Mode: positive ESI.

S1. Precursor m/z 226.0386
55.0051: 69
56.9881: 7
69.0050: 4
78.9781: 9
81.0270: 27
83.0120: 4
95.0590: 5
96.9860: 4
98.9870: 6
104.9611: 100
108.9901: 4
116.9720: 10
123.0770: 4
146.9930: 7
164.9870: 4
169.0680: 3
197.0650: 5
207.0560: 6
Formula candidates: C9H9ClN3O2+, score 0.09. It comes off at 508 s.

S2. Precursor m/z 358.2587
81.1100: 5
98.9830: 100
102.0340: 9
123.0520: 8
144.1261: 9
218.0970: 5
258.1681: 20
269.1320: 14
Ion formula probably C19H36NO5+. A better scan would help confirm this. Much of the strong signal is not assigned to this ion. It comes off at 508 s.

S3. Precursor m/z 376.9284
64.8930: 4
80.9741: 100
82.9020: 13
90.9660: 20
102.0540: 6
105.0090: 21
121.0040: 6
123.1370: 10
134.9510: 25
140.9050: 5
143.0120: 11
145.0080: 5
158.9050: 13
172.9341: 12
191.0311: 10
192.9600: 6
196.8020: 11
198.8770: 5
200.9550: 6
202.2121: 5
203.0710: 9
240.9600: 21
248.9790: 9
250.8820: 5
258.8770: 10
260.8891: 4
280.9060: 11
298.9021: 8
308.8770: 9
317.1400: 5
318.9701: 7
Reads as inorganic or metal-containing ion. Estimated probability 0.65. It comes off at 509 s.

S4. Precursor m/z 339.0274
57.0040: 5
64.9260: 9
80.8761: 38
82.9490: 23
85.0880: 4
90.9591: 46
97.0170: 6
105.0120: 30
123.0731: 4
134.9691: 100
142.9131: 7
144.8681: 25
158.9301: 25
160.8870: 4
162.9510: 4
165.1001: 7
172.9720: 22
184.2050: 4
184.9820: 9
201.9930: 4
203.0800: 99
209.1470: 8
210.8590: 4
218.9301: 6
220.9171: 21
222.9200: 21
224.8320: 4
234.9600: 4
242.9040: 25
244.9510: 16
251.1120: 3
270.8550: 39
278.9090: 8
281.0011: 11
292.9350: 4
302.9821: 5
Reads as inorganic or metal-containing ion. Estimated probability 0.65. It comes off at 509 s.

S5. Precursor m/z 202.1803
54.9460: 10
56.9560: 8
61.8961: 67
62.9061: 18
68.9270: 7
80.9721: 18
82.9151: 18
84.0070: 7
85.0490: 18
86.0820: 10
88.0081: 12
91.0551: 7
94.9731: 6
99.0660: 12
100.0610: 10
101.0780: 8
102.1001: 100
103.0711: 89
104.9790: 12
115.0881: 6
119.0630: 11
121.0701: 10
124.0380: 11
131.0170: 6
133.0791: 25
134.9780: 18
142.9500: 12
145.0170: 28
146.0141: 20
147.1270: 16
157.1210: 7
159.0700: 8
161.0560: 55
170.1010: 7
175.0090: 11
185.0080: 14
Ion formula probably C11H24NO2+. Much of the strong signal is not assigned to this ion. It comes off at 509 s.

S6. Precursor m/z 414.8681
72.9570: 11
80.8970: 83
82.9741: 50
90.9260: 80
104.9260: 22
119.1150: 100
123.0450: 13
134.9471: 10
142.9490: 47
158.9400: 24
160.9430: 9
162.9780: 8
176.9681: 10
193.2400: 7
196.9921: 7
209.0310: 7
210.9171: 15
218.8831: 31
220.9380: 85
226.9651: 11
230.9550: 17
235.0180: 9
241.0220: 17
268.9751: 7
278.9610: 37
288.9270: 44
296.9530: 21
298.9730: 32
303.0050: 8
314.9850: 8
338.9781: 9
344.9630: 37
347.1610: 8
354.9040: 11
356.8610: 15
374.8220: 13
Reads as inorganic or metal-containing ion. Estimated probability 0.65. It comes off at 509 s.

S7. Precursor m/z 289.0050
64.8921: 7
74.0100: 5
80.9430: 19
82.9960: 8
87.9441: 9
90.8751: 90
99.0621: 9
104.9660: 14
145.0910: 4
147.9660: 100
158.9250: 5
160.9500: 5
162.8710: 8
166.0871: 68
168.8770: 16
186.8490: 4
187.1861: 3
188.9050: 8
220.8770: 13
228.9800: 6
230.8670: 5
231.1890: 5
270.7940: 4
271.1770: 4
Reads as inorganic or metal-containing ion. Estimated probability 0.65. It comes off at 509 s.

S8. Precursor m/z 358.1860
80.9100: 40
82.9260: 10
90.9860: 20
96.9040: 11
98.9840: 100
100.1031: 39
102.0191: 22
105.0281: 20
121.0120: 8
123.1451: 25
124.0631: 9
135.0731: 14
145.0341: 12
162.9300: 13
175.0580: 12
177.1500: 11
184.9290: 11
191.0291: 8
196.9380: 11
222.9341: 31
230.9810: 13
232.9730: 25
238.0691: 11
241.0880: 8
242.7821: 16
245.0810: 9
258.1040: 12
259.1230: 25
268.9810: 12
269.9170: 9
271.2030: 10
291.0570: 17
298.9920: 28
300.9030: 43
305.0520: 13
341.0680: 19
Ion formula C17H28NO7+; adduct and structure open. A better scan would help confirm this. Much of the strong signal is not assigned to this ion. It comes off at 509 s.

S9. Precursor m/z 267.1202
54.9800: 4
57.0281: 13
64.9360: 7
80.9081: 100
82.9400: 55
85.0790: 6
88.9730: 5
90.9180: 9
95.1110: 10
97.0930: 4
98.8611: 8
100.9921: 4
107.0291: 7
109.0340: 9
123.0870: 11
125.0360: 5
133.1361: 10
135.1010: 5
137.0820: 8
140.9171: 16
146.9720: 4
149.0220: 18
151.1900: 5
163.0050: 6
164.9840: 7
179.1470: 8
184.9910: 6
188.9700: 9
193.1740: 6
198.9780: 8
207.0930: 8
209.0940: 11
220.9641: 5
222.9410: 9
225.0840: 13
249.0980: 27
Ion formula probably C12H20NaO5+. This ion alone may not settle the call. Much of the strong signal is not assigned to this ion. It comes off at 509 s.

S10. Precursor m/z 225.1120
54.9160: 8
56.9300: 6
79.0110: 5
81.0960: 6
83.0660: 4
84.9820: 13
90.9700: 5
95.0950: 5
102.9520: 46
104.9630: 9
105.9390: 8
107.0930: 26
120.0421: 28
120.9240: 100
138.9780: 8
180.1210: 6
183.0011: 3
Ion formula C12H17O4+; adduct and structure open. A better scan would help confirm this. Much of the strong signal is not assigned to this ion. It comes off at 509 s.

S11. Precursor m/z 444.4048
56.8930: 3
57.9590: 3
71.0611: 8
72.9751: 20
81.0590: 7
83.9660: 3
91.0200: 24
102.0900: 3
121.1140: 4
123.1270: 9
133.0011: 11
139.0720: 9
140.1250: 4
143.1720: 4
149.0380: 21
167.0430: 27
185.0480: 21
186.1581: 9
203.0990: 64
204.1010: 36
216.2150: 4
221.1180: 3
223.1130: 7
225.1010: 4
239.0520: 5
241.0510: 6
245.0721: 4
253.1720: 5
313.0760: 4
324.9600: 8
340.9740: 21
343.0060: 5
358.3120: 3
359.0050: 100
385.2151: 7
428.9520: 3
Ion formula probably C26H54NO4+. Much of the strong signal is not assigned to this ion. It comes off at 509 s.

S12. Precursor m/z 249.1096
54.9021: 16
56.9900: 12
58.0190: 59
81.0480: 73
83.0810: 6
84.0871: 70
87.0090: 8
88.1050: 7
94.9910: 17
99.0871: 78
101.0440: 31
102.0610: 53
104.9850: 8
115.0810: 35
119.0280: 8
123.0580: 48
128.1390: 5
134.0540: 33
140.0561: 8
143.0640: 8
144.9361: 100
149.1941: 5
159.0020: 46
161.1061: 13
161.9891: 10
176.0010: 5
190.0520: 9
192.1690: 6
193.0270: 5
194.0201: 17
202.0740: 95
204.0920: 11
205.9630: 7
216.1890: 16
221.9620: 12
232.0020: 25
Ion formula probably C12H18NaO4+. A better scan would help confirm this. Much of the strong signal is not assigned to this ion. It comes off at 509 s.

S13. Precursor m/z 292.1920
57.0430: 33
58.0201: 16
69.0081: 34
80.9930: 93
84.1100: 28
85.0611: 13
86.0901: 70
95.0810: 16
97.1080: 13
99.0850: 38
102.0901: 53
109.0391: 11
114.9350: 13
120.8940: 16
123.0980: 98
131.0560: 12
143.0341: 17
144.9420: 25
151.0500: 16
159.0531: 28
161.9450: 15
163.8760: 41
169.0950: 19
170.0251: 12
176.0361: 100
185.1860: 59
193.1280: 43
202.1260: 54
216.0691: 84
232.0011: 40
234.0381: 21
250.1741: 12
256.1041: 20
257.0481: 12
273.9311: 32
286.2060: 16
No confident match or formula. It comes off at 509 s.

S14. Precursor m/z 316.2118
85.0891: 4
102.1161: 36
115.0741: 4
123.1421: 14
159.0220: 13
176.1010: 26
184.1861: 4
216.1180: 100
Ion formula C16H30NO5+; adduct and structure open. A better scan would help confirm this. Much of the strong signal is not assigned to this ion. It comes off at 509 s.

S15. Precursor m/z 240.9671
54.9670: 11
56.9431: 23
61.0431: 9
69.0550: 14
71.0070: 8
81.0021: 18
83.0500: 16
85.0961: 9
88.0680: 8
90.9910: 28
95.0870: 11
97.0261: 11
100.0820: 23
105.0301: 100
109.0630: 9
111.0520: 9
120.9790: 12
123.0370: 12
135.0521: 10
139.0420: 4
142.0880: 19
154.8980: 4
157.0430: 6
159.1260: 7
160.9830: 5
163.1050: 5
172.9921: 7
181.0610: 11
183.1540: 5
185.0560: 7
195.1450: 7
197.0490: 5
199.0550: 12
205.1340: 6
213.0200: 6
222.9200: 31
Probably not a sample metabolite as such: salt cluster ion, C4H3O4F3Na3+. A better scan would help confirm this. Estimated probability 0.95. It comes off at 510 s.

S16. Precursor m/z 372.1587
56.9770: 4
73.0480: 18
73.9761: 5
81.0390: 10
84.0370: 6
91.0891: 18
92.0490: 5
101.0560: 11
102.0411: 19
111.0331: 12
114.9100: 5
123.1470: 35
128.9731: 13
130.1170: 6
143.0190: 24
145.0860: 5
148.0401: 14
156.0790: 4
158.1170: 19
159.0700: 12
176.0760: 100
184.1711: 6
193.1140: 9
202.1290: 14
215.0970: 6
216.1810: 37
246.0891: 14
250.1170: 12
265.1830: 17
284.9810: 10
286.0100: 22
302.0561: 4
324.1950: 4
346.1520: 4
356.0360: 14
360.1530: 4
Ion formula probably C19H23ClN5O+. Much of the strong signal is not assigned to this ion. It comes off at 510 s.

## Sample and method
Source: Homo sapiens
Mass spectrometer: Orbitrap Eclipse
Preparation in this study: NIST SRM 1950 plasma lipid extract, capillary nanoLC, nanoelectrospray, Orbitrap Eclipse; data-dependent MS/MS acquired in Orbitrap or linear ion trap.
Study design: Lipidomics of NIST SRM 1950 reference plasma was used to test a capillary LC/nanoelectrospray method on an Orbitrap Tribrid instrument. MS/MS acquisition in the Orbitrap analyzer was compared with acquisition in the quadrupole linear ion trap (QLT), each in triplicate.
Run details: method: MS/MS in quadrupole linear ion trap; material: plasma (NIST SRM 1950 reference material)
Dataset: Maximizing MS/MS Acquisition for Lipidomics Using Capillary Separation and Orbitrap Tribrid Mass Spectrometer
